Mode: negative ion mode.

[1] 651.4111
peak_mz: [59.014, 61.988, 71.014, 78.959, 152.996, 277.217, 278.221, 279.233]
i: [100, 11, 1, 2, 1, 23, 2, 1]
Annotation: Best ion formula, uncertain: C36H59O10-. Confidence 0.53. Energy setting: 27.5.
Assigned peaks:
- 59.014: C2H3O2-
- 277.217: C18H29O2-

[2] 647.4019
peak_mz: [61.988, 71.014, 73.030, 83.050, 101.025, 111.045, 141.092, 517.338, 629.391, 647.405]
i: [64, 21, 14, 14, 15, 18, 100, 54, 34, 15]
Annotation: Fragments with one fitting formula: 141.092 C8H13O2-, 111.045 C6H7O2-, 101.025 C4H5O3-, 83.050 C5H7O-, 73.030 C3H5O2-, 71.014 C3H3O2-. Energy setting: 27.5.

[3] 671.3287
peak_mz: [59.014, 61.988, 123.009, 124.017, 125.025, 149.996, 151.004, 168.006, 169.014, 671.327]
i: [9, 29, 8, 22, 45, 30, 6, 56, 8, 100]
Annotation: Fragments with one fitting formula: 125.025 C6H5O3-, 59.014 C2H3O2-. Energy setting: 27.5.

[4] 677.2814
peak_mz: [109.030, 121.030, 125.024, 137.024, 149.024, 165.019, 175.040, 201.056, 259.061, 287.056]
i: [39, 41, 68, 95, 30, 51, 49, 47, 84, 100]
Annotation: Best ion formula, uncertain: C34H45O14-. Confidence 0.57. Energy setting: 27.5.
Assigned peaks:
- 109.030: C6H5O2-
- 121.030: C7H5O2-
- 125.024: C6H5O3-
- 137.024: C7H5O3-
- 149.024: C8H5O3-
- 165.019: C8H5O4-
- 175.040: C10H7O3-
- 201.056: C12H9O3-
- 259.061: C14H11O5-
- 287.056: C15H11O6-

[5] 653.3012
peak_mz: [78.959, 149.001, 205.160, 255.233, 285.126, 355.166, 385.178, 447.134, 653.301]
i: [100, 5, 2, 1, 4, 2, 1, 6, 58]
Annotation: Best ion formula, uncertain: C33H51O9P2-. Confidence 0.64. Energy setting: 27.5.
Assigned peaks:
- 78.959: O3P-
- 149.001: C4H6O4P-
- 447.134: C19H29O8P2-
- 653.301: precursor

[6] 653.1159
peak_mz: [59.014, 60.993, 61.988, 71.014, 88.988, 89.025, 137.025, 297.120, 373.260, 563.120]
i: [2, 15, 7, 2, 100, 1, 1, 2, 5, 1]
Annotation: Ranked ion formulas (unconfirmed): C19H29N2O23- (92% of fragment height). Energy setting: 27.5.

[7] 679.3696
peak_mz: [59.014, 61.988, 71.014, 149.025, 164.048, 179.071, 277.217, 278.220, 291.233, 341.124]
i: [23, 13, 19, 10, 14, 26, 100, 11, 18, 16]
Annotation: Best ion formula, uncertain: C36H55O12-. Confidence 0.67. Energy setting: 27.5.
Assigned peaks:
- 59.014: C2H3O2-
- 71.014: C3H3O2-
- 149.025: C8H5O3-
- 164.048: C9H8O3-•
- 179.071: C10H11O3-
- 277.217: C18H29O2-
- 291.233: C19H31O2-
- 341.124: C16H21O8-

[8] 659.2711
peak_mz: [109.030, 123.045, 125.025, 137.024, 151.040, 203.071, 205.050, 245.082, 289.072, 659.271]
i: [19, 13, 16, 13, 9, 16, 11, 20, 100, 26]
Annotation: Fragments with one fitting formula: 151.040 C8H7O3-, 137.024 C7H5O3-, 125.025 C6H5O3-, 123.045 C7H7O2-, 109.030 C6H5O2-. Energy setting: 27.5.

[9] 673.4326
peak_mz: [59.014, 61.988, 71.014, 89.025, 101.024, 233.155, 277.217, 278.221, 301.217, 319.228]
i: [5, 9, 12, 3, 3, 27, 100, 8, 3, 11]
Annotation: Fragments with one fitting formula: 71.014 C3H3O2-, 59.014 C2H3O2-. Energy setting: 27.5.

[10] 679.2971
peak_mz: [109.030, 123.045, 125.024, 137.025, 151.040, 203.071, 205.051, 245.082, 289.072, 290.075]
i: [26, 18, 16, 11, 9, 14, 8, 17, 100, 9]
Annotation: Fragments with one fitting formula: 151.040 C8H7O3-, 125.024 C6H5O3-, 123.045 C7H7O2-, 109.030 C6H5O2-. Energy setting: 27.5.

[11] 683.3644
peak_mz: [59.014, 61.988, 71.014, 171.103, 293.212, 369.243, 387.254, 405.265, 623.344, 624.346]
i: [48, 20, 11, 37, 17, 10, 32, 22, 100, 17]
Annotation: Mass differences fit C2H4O2 to 623.344. Fragments with one fitting formula: 171.103 C9H15O3-, 71.014 C3H3O2-, 59.014 C2H3O2-. Energy setting: 27.5.

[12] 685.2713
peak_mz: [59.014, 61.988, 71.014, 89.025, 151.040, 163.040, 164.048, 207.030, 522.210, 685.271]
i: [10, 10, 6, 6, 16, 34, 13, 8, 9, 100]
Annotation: Fragments with one fitting formula: 151.040 C8H7O3-, 89.025 C3H5O3-, 71.014 C3H3O2-, 59.014 C2H3O2-. Possible markers: 89.025 (lactate). Energy setting: 27.5.

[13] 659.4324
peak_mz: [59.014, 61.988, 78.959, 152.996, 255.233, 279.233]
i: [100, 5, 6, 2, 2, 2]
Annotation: Fragments with one fitting formula: 59.014 C2H3O2-. Ranked ion formulas (unconfirmed): C34H65N2O6P2- (100% of fragment height). Energy setting: 27.5.

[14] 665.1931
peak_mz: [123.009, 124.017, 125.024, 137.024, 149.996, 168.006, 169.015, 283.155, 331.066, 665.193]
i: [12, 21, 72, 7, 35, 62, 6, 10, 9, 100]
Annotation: Fragments with one fitting formula: 137.024 C7H5O3-, 125.024 C6H5O3-. Energy setting: 27.5.

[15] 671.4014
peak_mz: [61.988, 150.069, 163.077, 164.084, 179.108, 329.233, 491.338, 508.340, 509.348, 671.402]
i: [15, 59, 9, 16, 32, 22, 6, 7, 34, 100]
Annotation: Best ion formula, uncertain: C35H59O12-. Confidence 0.89. Energy setting: 27.5.
Assigned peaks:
- 150.069: C9H10O2-•
- 163.077: C10H11O2-
- 164.084: C10H12O2-•
- 179.108: C11H15O2-
- 329.233: C18H33O5-
- 491.338: C29H47O6-
- 509.348: C29H49O7-
- 671.402: precursor

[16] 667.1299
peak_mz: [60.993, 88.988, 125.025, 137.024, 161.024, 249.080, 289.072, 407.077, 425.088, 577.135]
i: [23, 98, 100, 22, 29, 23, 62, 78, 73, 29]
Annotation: Likely formula C31H26O14 ([M+HCOO]-, ion C32H27O16-). Confidence 0.84. Energy setting: 27.5.
Assigned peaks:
- 60.993: CHO3-
- 88.988: C2HO4-
- 125.025: C6H5O3-
- 137.024: C7H5O3-
- 161.024: C9H5O3-
- 289.072: C15H13O6-
- 407.077: C22H15O8-
- 425.088: C22H17O9-
- 577.135: C30H25O12- (loss of C2H2O4)
Possible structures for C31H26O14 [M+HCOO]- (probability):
- O=C(O)OC1Cc2c(O)cc(O)c(C3c4c(O)cc(O)cc4OC(c4ccc(O)c(O)c4)C3O)c2OC1c1ccc(O)c(O)c1 (in silico), p=0.12
- something else, p=0.88

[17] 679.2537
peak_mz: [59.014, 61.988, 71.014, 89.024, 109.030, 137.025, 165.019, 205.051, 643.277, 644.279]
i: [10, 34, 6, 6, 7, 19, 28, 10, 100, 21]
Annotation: Fragments with one fitting formula: 165.019 C8H5O4-, 109.030 C6H5O2-, 89.024 C3H5O3-, 71.014 C3H3O2-, 59.014 C2H3O2-. Energy setting: 27.5.

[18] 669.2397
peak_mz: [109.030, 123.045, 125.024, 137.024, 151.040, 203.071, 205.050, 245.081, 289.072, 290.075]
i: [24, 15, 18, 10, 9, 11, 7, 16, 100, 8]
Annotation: Best ion formula, uncertain: C31H41O16-. Confidence 0.70. Energy setting: 27.5.
Assigned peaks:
- 109.030: C6H5O2-
- 123.045: C7H7O2-
- 125.024: C6H5O3-
- 137.024: C7H5O3-
- 151.040: C8H7O3-
- 203.071: C12H11O3-
- 205.050: C11H9O4-
- 289.072: C15H13O6-

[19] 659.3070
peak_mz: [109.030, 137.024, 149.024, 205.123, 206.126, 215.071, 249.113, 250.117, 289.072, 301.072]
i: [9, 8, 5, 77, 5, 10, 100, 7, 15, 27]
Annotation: Best ion formula, uncertain: C35H47O12-. Confidence 0.59. Energy setting: 27.5.
Assigned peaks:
- 109.030: C6H5O2-
- 137.024: C7H5O3-
- 149.024: C8H5O3-
- 205.123: C13H17O2-
- 215.071: C13H11O3-
- 249.113: C14H17O4-
- 289.072: C15H13O6-
- 301.072: C16H13O6-

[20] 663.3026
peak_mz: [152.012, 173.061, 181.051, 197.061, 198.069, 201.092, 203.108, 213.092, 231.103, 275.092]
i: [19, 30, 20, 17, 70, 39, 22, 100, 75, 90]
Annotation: Best ion formula, uncertain: C34H47O13-. Confidence 0.81. Energy setting: 27.5.
Assigned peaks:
- 152.012: C7H4O4-•
- 173.061: C11H9O2-
- 181.051: C9H9O4-
- 197.061: C13H9O2-
- 198.069: C13H10O2-•
- 201.092: C13H13O2-
- 203.108: C13H15O2-
- 213.092: C14H13O2-
- 231.103: C14H15O3-
- 275.092: C15H15O5-

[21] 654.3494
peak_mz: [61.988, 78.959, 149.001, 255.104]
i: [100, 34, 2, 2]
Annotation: Best ion formula, uncertain: C33H52NO12-. Confidence 0.52. Energy setting: 27.5.

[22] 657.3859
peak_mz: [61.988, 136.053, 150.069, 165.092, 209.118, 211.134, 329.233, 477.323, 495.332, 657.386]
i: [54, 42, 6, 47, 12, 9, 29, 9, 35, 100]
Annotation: Best ion formula, uncertain: C34H57O12-. Confidence 0.81. Energy setting: 27.5.
Assigned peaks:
- 136.053: C8H8O2-•
- 150.069: C9H10O2-•
- 165.092: C10H13O2-
- 209.118: C12H17O3-
- 211.134: C12H19O3-
- 477.323: C28H45O6-
- 657.386: precursor

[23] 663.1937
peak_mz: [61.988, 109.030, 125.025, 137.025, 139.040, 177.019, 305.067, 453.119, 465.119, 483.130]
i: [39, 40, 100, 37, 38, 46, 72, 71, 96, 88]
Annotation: Best ion formula, uncertain: C31H35O16-. Confidence 0.82. Energy setting: 27.5.
Assigned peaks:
- 109.030: C6H5O2-
- 125.025: C6H5O3-
- 137.025: C7H5O3-
- 139.040: C7H7O3-
- 177.019: C9H5O4-
- 305.067: C15H13O7-
- 453.119: C24H21O9-
- 465.119: C25H21O9-
- 483.130: C25H23O10-

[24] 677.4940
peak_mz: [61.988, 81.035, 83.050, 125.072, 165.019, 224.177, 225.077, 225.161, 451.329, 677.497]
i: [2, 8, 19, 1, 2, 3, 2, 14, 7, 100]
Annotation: Fragments with one fitting formula: 125.072 C6H9N2O-, 83.050 C5H7O-, 81.035 C5H5O-. Energy setting: 27.5.

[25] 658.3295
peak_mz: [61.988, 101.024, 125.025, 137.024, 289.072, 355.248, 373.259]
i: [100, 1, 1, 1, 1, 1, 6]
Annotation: Ranked ion formulas (unconfirmed): C41H44N3O5- (100% of fragment height). Energy setting: 27.5.

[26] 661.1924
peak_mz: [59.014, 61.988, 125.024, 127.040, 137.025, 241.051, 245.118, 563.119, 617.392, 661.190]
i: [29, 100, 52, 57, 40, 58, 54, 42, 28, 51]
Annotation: Fragments with one fitting formula: 137.025 C7H5O3-, 127.040 C6H7O3-, 125.024 C6H5O3-, 59.014 C2H3O2-. Possible markers: 137.025 (hydroxybenzoate). Energy setting: 27.5.

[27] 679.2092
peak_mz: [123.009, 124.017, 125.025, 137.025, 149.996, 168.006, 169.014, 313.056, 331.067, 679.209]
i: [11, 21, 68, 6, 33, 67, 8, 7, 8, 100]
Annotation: Best ion formula, uncertain: C28H39O19-. Confidence 0.59. Energy setting: 27.5.
Assigned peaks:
- 124.017: C6H4O3-•
- 125.025: C6H5O3-
- 137.025: C7H5O3-
- 168.006: C7H4O5-•
- 169.014: C7H5O5-
- 331.067: C13H15O10-
- 679.209: precursor

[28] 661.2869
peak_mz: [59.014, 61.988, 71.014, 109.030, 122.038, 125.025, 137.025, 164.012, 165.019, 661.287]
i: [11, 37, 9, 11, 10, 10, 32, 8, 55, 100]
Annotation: Fragments with one fitting formula: 165.019 C8H5O4-, 137.025 C7H5O3-, 125.025 C6H5O3-, 109.030 C6H5O2-, 71.014 C3H3O2-, 59.014 C2H3O2-. Possible markers: 137.025 (hydroxybenzoate). Energy setting: 27.5.

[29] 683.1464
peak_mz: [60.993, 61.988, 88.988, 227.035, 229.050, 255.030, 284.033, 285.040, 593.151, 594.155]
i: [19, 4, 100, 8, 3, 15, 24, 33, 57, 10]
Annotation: Best ion formula, uncertain: C29H31O19-. Confidence 0.59. Energy setting: 27.5.
Assigned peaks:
- 60.993: CHO3-
- 88.988: C2HO4-
- 227.035: C13H7O4-
- 284.033: C15H8O6-•
- 285.040: C15H9O6-

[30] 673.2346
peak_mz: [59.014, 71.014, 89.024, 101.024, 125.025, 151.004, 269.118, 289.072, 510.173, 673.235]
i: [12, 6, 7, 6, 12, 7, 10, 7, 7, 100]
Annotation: Fragments with one fitting formula: 125.025 C6H5O3-, 101.024 C4H5O3-, 89.024 C3H5O3-, 71.014 C3H3O2-, 59.014 C2H3O2-. Possible markers: 89.024 (lactate). Energy setting: 27.5.

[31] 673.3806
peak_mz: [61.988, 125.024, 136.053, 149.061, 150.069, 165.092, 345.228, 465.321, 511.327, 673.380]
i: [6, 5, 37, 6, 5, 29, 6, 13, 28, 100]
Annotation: Best ion formula, uncertain: C34H57O13-. Confidence 0.56. Energy setting: 27.5.
Assigned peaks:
- 125.024: C6H5O3-
- 136.053: C8H8O2-•
- 149.061: C9H9O2-
- 150.069: C9H10O2-•
- 165.092: C10H13O2-
- 345.228: C18H33O6-
- 673.380: precursor

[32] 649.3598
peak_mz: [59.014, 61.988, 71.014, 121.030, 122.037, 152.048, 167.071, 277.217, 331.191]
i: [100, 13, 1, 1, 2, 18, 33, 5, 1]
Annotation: Best ion formula, uncertain: C35H53O11-. Confidence 0.81. Energy setting: 27.5.
Assigned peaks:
- 59.014: C2H3O2-
- 152.048: C8H8O3-•
- 167.071: C9H11O3-

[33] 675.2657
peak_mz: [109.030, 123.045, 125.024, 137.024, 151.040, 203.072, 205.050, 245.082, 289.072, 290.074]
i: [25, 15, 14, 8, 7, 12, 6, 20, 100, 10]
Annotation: Fragments with one fitting formula: 137.024 C7H5O3-, 125.024 C6H5O3-, 123.045 C7H7O2-, 109.030 C6H5O2-. Energy setting: 27.5.

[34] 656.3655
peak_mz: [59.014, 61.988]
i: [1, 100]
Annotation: Best ion formula, uncertain: C33H54NO12-. Confidence 0.60. Energy setting: 27.5.

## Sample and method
Organism listed for the study: Laurus nobilis
Instrument: Q Exactive
Dataset: Reference metabolome of Laurus nobilis, several tissues, redundant spectra removed
